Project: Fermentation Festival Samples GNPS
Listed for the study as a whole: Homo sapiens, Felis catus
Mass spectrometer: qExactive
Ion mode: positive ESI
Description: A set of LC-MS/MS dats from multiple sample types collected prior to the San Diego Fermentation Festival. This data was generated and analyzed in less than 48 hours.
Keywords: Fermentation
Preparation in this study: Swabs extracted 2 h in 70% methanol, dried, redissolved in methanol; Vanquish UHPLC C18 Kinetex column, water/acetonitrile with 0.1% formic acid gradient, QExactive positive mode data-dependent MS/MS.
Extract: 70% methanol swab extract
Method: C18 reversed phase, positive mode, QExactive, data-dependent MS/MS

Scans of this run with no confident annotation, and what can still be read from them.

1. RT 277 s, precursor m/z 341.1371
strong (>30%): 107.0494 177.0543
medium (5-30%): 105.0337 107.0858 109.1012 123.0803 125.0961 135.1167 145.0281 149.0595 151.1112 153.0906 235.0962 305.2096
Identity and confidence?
By mass alone: 135.1167 C10H15+, 125.0961 C8H13O+, 123.0803 C8H11O+, 109.1012 C8H13+, 107.0858 C8H11+, 107.0494 C7H7O+. No formula scored well. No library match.

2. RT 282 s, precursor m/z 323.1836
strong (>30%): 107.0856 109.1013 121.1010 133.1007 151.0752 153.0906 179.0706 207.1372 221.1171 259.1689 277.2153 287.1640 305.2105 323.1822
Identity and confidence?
By mass alone: 133.1007 C10H13+, 109.1013 C8H13+, 107.0856 C8H11+. No formula scored well. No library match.

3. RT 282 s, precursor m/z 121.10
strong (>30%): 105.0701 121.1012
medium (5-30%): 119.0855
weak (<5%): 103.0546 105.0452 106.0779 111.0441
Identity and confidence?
By mass alone: 119.0855 C9H11+, 105.0701 C8H9+. No formula scored well. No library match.

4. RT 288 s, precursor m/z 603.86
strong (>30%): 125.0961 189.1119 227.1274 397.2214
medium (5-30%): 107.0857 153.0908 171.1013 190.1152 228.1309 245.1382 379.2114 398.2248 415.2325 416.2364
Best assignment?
By mass alone: 171.1013 C9H15O3+, 125.0961 C8H13O+, 107.0857 C8H11+. No formula scored well. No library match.

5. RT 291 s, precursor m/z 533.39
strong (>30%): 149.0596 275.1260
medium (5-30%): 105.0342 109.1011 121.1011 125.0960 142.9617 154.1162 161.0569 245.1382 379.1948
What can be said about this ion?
By mass alone: 125.0960 C8H13O+, 109.1011 C8H13+. No formula scored well. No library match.

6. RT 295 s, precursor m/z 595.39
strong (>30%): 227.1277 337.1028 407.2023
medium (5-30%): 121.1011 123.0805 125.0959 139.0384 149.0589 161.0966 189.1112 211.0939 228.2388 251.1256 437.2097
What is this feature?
By mass alone: 125.0959 C8H13O+, 123.0805 C8H11O+. No formula scored well. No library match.

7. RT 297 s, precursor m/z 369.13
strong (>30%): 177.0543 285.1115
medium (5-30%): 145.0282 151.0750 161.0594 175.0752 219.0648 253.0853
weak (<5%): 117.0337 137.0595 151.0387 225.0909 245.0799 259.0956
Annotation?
No formula scored well. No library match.

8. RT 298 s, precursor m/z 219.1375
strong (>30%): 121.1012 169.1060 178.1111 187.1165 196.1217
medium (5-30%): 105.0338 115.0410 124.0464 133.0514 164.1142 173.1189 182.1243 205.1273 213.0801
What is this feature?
No formula scored well. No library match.
